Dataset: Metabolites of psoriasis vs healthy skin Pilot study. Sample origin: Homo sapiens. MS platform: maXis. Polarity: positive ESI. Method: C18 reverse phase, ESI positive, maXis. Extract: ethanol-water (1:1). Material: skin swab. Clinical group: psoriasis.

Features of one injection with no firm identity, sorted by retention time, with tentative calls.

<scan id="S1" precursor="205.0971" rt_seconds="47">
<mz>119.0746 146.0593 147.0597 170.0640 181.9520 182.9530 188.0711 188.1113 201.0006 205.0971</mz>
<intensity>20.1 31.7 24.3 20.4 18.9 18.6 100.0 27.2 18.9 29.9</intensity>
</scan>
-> Ion C11H13N2O2+, likely [M+H]+ of C11H12N2O2; structure open. Much of the strong signal is not assigned to this ion.

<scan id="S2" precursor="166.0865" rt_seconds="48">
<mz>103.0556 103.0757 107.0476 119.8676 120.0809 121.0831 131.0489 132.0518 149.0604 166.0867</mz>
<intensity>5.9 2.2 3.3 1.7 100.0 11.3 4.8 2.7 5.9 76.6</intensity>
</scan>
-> The ion is C9H12NO2+. Likely class: Carboxylic acids and derivatives. A better scan would help confirm this.
Annotated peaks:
  m/z 166.0867 precursor
  m/z 149.0604 C9H9O2+ loss of NH3
  m/z 131.0489 C9H7O+ loss of H2O + NH3
  m/z 120.0809 C8H10N+ loss of CH2O2

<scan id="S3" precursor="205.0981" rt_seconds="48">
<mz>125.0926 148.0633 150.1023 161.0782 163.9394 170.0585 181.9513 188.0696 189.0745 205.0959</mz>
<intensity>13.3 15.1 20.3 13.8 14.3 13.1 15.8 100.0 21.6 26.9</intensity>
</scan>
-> Ion C11H13N2O2+, likely [M+H]+ of C11H12N2O2; structure open.

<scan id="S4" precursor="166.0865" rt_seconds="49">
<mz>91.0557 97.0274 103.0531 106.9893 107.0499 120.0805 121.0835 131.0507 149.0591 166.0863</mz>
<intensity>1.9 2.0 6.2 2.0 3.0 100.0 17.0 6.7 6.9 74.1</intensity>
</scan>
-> Ion C9H12NO2+, likely [M+H]+ of C9H11NO2; structure open. A better scan would help confirm this.
Annotated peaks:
  m/z 166.0863 precursor
  m/z 149.0591 C9H9O2+ loss of NH3
  m/z 120.0805 C8H10N+ loss of CH2O2

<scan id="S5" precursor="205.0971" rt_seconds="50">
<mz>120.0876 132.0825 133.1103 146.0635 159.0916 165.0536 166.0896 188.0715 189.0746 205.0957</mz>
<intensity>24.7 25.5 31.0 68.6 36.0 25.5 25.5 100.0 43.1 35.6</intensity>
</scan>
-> Ion C11H13N2O2+, likely [M+H]+ of C11H12N2O2; structure open. Much of the strong signal is not assigned to this ion.

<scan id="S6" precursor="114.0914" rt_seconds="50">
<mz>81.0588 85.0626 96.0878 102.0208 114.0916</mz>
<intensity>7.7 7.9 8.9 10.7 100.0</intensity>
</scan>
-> The ion is C6H12NO+.

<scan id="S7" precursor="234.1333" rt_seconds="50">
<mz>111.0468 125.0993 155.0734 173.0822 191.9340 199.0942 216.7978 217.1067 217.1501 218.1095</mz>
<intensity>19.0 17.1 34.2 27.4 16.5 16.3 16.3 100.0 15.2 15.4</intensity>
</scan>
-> The ion is C10H20NO5+.

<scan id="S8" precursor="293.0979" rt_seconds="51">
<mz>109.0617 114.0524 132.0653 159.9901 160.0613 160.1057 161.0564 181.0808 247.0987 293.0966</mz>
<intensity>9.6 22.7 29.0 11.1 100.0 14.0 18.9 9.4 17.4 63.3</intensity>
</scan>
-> [M+H]+ of C10H16N2O8; best candidate, uncertain: EDTA, O=C(O)CN(CCN(CC(=O)O)CC(=O)O)CC(=O)O.
Annotated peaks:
  m/z 293.0966 precursor
  m/z 161.0564 C5H9N2O4+ loss of C5H8O4
  m/z 160.0613 C6H10NO4+ loss of C4H7NO4
  m/z 132.0653 C5H10NO3+ loss of C5H7NO5
  m/z 109.0617 C2H9N2O3+ loss of C8H8O5
Ranked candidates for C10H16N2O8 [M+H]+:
  EDTA, O=C(O)CN(CCN(CC(=O)O)CC(=O)O)CC(=O)O 61%
  EDDS, O=C(O)CC(NCCNC(CC(=O)O)C(=O)O)C(=O)O 5%
  other 34%

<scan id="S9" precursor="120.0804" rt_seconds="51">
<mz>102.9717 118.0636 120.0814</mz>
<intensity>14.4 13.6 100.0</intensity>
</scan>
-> Tentative composition C8H10N+. A better scan would help confirm this.

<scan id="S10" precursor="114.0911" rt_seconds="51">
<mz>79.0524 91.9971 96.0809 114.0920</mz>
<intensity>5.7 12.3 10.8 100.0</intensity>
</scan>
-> The ion is C6H12NO+. A better scan would help confirm this.

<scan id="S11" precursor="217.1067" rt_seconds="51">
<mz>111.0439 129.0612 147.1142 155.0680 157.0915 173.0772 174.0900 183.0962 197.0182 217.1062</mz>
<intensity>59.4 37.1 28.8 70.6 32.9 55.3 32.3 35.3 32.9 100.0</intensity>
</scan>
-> Tentative composition C10H17O5+. This ion alone may not settle the call. Much of the strong signal is not assigned to this ion.

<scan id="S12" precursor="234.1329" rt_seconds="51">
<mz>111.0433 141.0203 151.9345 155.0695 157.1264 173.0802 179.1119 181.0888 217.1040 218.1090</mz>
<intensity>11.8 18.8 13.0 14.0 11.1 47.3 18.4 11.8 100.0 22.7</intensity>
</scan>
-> The ion is C10H20NO5+. A better scan would help confirm this.

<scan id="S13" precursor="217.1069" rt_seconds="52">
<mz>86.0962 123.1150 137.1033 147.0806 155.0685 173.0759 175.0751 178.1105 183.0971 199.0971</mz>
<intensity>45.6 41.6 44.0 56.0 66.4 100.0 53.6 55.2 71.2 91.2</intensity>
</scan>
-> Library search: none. No confident formula. Neutral losses: H2O to 199.0971. Small ions: 86.0962 C5H12N+.

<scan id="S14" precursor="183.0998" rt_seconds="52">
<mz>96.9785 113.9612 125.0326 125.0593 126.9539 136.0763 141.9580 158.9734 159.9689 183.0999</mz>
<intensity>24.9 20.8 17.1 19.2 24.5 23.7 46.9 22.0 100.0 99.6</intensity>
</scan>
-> Tentative composition C6H11N6O+. This spectrum alone may not be enough to confirm it. Much of the strong signal is not assigned to this ion.

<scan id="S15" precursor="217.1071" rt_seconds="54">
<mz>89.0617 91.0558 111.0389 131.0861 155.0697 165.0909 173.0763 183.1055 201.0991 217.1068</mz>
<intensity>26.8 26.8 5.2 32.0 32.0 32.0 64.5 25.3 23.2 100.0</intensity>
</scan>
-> The ion is C10H17O5+. This ion alone may not settle the call.

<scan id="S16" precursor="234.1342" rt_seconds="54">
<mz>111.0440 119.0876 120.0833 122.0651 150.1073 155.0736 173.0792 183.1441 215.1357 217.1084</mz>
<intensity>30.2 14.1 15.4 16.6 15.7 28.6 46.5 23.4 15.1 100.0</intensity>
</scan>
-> The ion is C10H20NO5+. A better scan would help confirm this.

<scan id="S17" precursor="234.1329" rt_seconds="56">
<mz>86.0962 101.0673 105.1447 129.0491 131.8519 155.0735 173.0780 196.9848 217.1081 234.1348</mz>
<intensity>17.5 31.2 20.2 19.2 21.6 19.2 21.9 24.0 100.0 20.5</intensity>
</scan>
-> The ion is C10H20NO5+. A better scan would help confirm this.

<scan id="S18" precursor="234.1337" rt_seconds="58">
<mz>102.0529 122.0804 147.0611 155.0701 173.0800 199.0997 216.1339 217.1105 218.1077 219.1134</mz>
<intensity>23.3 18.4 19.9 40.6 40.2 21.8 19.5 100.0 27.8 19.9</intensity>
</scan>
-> The ion is C10H20NO5+.

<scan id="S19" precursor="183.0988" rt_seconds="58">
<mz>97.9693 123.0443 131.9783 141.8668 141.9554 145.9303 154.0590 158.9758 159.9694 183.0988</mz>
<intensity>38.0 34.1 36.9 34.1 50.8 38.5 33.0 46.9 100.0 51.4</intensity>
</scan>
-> Likely inorganic or metal-containing ion. A better scan would help confirm this.

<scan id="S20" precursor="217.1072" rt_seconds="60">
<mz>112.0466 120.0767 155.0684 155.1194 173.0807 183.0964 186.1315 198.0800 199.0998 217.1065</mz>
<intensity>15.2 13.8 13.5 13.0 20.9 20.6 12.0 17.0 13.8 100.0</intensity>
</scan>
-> The ion is C10H17O5+. This ion alone may not settle the call.

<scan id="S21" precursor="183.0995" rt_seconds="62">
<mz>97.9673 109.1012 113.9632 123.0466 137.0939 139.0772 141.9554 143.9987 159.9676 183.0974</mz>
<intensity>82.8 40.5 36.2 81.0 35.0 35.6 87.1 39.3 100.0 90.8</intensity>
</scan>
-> Likely inorganic or metal-containing ion. A better scan would help confirm this.

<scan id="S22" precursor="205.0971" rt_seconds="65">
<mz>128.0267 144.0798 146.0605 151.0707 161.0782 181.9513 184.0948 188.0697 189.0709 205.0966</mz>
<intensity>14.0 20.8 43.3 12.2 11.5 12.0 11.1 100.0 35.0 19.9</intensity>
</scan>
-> [M+H]+ of C11H12N2O2; a weak lead is Tryptophan, NC(Cc1c[nH]c2ccccc12)C(=O)O or something close to it. A better scan would help confirm this.
Annotated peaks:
  m/z 205.0966 precursor
  m/z 188.0697 C11H10NO2+ loss of NH3
  m/z 146.0605 C9H8NO+ loss of C2H5NO
  m/z 144.0798 C10H10N+ loss of CH3NO2
Ranked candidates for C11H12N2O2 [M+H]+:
  Tryptophan, NC(Cc1c[nH]c2ccccc12)C(=O)O 41%
  2-(1H-indol-3-ylmethylamino)acetic acid, O=C(O)CNCc1c[nH]c2ccccc12 9%
  other 50%

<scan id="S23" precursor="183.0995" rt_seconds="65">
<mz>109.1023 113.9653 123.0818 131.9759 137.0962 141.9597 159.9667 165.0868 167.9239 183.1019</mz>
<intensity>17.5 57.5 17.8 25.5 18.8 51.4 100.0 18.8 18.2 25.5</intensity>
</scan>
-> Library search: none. No confident formula.

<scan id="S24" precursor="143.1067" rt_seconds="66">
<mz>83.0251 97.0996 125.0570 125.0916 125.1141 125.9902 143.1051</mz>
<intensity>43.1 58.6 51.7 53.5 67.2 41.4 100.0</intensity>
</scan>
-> Ion C8H15O2+, likely [M+H]+ of C8H14O2; structure open.

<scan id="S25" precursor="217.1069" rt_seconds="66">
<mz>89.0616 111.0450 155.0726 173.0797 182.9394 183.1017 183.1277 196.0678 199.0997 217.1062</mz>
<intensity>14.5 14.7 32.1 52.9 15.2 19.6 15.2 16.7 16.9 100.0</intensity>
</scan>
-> Tentative composition C10H17O5+. This spectrum alone may not be enough to confirm it.

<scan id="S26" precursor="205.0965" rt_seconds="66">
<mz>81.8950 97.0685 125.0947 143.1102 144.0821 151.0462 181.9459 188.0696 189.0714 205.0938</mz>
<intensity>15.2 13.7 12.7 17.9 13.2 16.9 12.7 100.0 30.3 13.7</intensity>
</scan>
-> The ion is C11H13N2O2+. A better scan would help confirm this. Much of the strong signal is not assigned to this ion.

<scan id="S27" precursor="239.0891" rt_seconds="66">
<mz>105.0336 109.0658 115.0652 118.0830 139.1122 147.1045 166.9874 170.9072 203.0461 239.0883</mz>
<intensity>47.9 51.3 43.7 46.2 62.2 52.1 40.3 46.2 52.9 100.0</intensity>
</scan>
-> Tentative composition C10H16NaO5+. This ion alone may not settle the call.

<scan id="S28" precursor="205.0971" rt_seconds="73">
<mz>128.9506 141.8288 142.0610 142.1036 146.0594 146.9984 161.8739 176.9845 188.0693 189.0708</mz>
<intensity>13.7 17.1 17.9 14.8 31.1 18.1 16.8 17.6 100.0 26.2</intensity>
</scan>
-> The ion is C11H13N2O2+. Much of the strong signal is not assigned to this ion.

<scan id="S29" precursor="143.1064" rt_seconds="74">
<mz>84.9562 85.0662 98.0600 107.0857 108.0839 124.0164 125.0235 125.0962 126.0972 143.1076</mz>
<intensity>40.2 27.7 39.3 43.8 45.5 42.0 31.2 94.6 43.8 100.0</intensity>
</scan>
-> Ion C8H15O2+, likely [M+H]+ of C8H14O2; structure open.

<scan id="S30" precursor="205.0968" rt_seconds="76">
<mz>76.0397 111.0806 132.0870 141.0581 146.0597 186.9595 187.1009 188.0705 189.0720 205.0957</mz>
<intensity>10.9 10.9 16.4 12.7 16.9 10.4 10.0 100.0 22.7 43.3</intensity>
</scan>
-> Ion C11H13N2O2+, likely [M+H]+ of C11H12N2O2; structure open.
Annotated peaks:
  m/z 205.0957 precursor
  m/z 188.0705 C11H10NO2+ loss of NH3
  m/z 146.0597 C9H8NO+ loss of C2H5NO
  m/z 141.0581 C10H7N+•
  m/z 111.0806 C7H11O+ loss of C4H2N2O
  m/z 76.0397 C2H6NO2+ loss of C9H7N
Ranked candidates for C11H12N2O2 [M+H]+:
  Tryptophan, NC(Cc1c[nH]c2ccccc12)C(=O)O 34%
  2-(1H-indol-3-ylmethylamino)acetic acid, O=C(O)CNCc1c[nH]c2ccccc12 4%
  other 62%

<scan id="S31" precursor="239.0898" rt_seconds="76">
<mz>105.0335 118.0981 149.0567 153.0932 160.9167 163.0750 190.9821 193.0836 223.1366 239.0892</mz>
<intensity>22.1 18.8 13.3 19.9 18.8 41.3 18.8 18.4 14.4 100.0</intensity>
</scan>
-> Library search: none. No confident formula. Neutral losses: CH2O2 to 193.0836. Small ions: 118.0981 C4H12N3O+.

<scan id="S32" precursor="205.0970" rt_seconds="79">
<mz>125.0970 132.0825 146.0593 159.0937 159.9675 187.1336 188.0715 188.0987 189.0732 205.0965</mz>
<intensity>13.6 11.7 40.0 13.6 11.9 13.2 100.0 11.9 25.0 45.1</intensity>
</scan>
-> Ion C11H13N2O2+, likely [M+H]+ of C11H12N2O2; structure open.
Annotated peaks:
  m/z 205.0965 precursor
  m/z 188.0715 C11H10NO2+ loss of NH3
  m/z 146.0593 C9H8NO+ loss of C2H5NO
Ranked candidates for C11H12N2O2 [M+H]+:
  Tryptophan, NC(Cc1c[nH]c2ccccc12)C(=O)O 25%
  2-(1H-indol-3-ylmethylamino)acetic acid, O=C(O)CNCc1c[nH]c2ccccc12 4%
  other 71%

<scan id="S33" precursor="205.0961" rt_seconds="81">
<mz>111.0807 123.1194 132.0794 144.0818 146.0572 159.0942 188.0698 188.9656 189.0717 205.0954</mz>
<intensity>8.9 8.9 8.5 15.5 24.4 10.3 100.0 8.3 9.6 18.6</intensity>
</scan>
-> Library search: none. No confident formula. Neutral losses: NH3 to 188.0698. Small ions: 111.0807 C7H11O+.

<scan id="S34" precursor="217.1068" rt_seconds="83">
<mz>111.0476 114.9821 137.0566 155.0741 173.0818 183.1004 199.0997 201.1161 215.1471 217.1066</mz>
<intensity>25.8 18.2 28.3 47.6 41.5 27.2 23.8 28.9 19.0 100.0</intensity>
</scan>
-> Tentative composition C10H17O5+. A better scan would help confirm this. Much of the strong signal is not assigned to this ion.
